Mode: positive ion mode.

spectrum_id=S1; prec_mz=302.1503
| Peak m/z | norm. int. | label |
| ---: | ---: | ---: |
| 86.0965 | 126 | C5H12N+ |
| 114.0556 | 113 | C5H8NO2+ loss of C11H12N2O |
| 116.0691 | 80 |  |
| 120.0805 | 54 | C8H10N+ loss of C8H10N2O3 |
| 130.0657 | 121 | C9H8N+ loss of C7H12N2O3 |
| 132.0816 | 387 | C9H10N+ loss of C7H10N2O3 |
| 142.0653 | 57 | C10H8N+ loss of C6H12N2O3 |
| 143.1183 | 247 | C7H15N2O+ loss of C9H5NO2 |
| 144.0817 | 128 | C10H10N+ loss of C6H10N2O3 |
| 159.0919 | 1000 | C10H11N2+ loss of C6H9NO3 |
| 160.0946 | 128 |  |
| 170.0610 | 319 | C11H8NO+ loss of C5H12N2O2 |
| 260.0898 | 97 |  |
| 285.1212 | 68 |  |
Assignment: Likely trp-pro, NC(Cc1c[nH]c2ccccc12)C(=O)N1CCCC1C(=O)O or a close isomer (C16H19N3O3, [M+H]+). Class: Carboxylic acids and derivatives. It comes off at 217 s.
Possible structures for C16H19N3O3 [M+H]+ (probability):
trp-pro, NC(Cc1c[nH]c2ccccc12)C(=O)N1CCCC1C(=O)O (82%)
something else (18%)

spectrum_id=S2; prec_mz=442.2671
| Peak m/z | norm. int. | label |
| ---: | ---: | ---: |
| 86.0966 | 158 | C5H12N+ |
| 116.0712 | 123 | C5H10NO2+ |
| 120.0818 | 67 |  |
| 129.1036 | 78 |  |
| 136.0752 | 136 | C8H10NO+ |
| 141.1013 | 204 |  |
| 155.1180 | 173 | C8H15N2O+ |
| 183.1134 | 204 | C9H15N2O2+ |
| 186.1220 | 121 |  |
| 200.1389 | 1000 | C9H18N3O2+ |
| 201.1427 | 93 |  |
| 215.1390 | 154 | C10H19N2O3+ |
| 228.1361 | 429 |  |
| 229.1516 | 99 |  |
Assignment: Ion formula probably C20H36N5O6+. The call may need more than this one scan. It comes off at 217 s.

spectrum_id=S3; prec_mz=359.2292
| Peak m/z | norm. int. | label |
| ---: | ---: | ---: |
| 86.0967 | 589 | C5H12N+ |
| 120.0810 | 166 | C8H10N+ |
| 132.1028 | 152 | C6H14NO2+ |
| 138.0910 | 125 | C8H12NO+ |
| 141.1026 | 542 | C7H13N2O+ |
| 142.1042 | 100 |  |
| 155.1178 | 814 | C8H15N2O+ |
| 156.1227 | 90 |  |
| 166.0854 | 154 | C9H12NO2+ loss of C7H19N3O3 |
| 183.1125 | 394 | C9H15N2O2+ loss of C7H16N2O3 |
| 200.1394 | 1000 | C9H18N3O2+ loss of C7H13NO3 |
| 201.1418 | 89 |  |
| 229.1187 | 73 | C10H17N2O4+ loss of C6H14N2O |
| 325.1748 | 87 |  |
Assignment: C16H31N4O5+; most likely C16H30N4O5 as [M+H]+. No structure assigned. Class: Polypeptides. It comes off at 220 s.
Possible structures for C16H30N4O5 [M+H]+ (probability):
Asn-Leu-Leu, CC(C)CC(NC(=O)C(CC(C)C)NC(=O)C(N)CC(N)=O)C(=O)O (30%)
something else (70%)

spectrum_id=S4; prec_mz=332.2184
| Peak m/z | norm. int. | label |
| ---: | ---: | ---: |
| 86.0965 | 443 | C5H12N+ |
| 105.0679 | 58 |  |
| 120.0811 | 105 | C8H10N+ |
| 121.0654 | 247 | C8H9O+ |
| 123.0802 | 197 | C8H11O+ |
| 126.0219 | 78 |  |
| 128.1059 | 147 |  |
| 143.1159 | 76 |  |
| 149.0602 | 281 | C9H9O2+ loss of C6H21N3O3 |
| 153.0918 | 59 | C9H13O2+ loss of C6H17N3O3 |
| 167.0708 | 266 | C9H11O3+ loss of C6H19N3O2 |
| 173.1287 | 1000 | C8H17N2O2+ loss of C7H13NO3 |
| 201.1247 | 77 |  |
| 274.0746 | 129 |  |
Assignment: Ion formula probably C15H30N3O5+. It comes off at 222 s.
Possible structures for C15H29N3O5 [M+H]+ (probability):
Ser-Ile-Ile, CCC(C)C(NC(=O)C(NC(=O)C(N)CO)C(C)CC)C(=O)O (13%)
Ser-Leu-Leu, CC(C)CC(NC(=O)C(CC(C)C)NC(=O)C(N)CO)C(=O)O (10%)
Ser-Ile-Leu, CCC(C)C(NC(=O)C(N)CO)C(=O)NC(CC(C)C)C(=O)O (9%)
Thr-Val-Leu, CC(C)CC(NC(=O)C(NC(=O)C(N)C(C)O)C(C)C)C(=O)O (5%)
Ser-Leu-Ile, CCC(C)C(NC(=O)C(CC(C)C)NC(=O)C(N)CO)C(=O)O (5%)
something else (58%)

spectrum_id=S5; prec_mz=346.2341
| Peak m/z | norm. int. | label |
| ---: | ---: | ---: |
| 84.0444 | 25 |  |
| 86.0967 | 268 | C5H12N+ |
| 101.0708 | 136 | C4H9N2O+ |
| 126.0908 | 23 |  |
| 126.1280 | 31 |  |
| 142.1228 | 175 | C8H16NO+ |
| 143.1184 | 104 | C7H15N2O+ |
| 169.1339 | 39 |  |
| 187.1444 | 1000 | C9H19N2O2+ loss of C7H13NO3 |
| 188.1477 | 101 |  |
| 215.1385 | 34 |  |
| 245.1862 | 37 |  |
Assignment: Tentatively Thr-Leu-Ile, CCC(C)C(NC(=O)C(CC(C)C)NC(=O)C(N)C(C)O)C(=O)O or a related isomer (C16H31N3O5, [M+H]+). Class: Polypeptides. It comes off at 224 s.
Possible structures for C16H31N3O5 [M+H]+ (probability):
Thr-Ile-Leu, CCC(C)C(NC(=O)C(N)C(C)O)C(=O)NC(CC(C)C)C(=O)O (10%)
Thr-Ile-Ile, CCC(C)C(NC(=O)C(NC(=O)C(N)C(C)O)C(C)CC)C(=O)O (8%)
Thr-Leu-Ile, CCC(C)C(NC(=O)C(CC(C)C)NC(=O)C(N)C(C)O)C(=O)O (5%)
Thr-Leu-Leu, CC(C)CC(NC(=O)C(CC(C)C)NC(=O)C(N)C(C)O)C(=O)O (4%)
something else (73%)

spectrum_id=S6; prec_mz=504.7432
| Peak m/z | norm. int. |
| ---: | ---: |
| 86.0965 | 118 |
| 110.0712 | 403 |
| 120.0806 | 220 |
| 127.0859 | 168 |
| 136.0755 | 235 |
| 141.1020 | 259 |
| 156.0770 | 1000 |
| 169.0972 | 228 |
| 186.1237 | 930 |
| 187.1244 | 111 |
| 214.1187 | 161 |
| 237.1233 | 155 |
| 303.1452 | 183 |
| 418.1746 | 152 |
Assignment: Small ions: 169.0972 C8H13N2O2+, 156.0770 C6H10N3O2+, 120.0806 C8H10N+, 110.0712 C5H8N3+, 86.0965 C5H12N+. Possible markers: 120.0806 (phenylalanine immonium), 110.0712 (histidine immonium). It comes off at 230 s.

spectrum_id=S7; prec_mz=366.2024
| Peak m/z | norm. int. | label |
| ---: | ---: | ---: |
| 102.0557 | 32 |  |
| 105.0695 | 40 |  |
| 119.0731 | 30 |  |
| 120.0805 | 1000 | C8H10N+ |
| 121.0837 | 85 |  |
| 136.0741 | 37 |  |
| 144.0810 | 159 | C10H10N+ |
| 162.0905 | 378 | C10H12NO+ |
| 163.0925 | 30 |  |
| 175.1161 | 52 |  |
| 207.0768 | 31 |  |
| 207.1129 | 895 | C11H15N2O2+ loss of C7H13NO3 |
| 208.1162 | 109 |  |
| 279.1699 | 43 | C15H23N2O3+ loss of C3H5NO2 |
Assignment: C18H28N3O5+; most likely C18H27N3O5 as [M+H]+. No structure assigned. Class: Polypeptides. It comes off at 235 s.
Possible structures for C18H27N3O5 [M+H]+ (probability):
Ser-Phe-Leu, CC(C)CC(NC(=O)C(Cc1ccccc1)NC(=O)C(N)CO)C(=O)O (23%)
Ser-Phe-Ile, CCC(C)C(NC(=O)C(Cc1ccccc1)NC(=O)C(N)CO)C(=O)O (15%)
something else (62%)

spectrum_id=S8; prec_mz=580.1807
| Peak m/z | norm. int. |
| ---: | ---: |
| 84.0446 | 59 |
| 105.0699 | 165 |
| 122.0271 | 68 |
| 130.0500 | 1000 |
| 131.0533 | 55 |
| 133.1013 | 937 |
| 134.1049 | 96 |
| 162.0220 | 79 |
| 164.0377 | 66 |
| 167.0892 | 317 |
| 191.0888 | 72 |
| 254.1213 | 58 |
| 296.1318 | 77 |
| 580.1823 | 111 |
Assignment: Small ions: 133.1013 C10H13+, 130.0500 C5H8NO3+, 105.0699 C8H9+, 84.0446 C4H6NO+. It comes off at 247 s.

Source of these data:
Source: Kyphosus
Acquired on: maXis
Run details: gut section: midgut 3; extract: 50% MeOH/H2O; material: gut digesta; method: polar C18, ESI positive, DDA, maXis HD
Study: Fishgut Samples from Kona June 2019
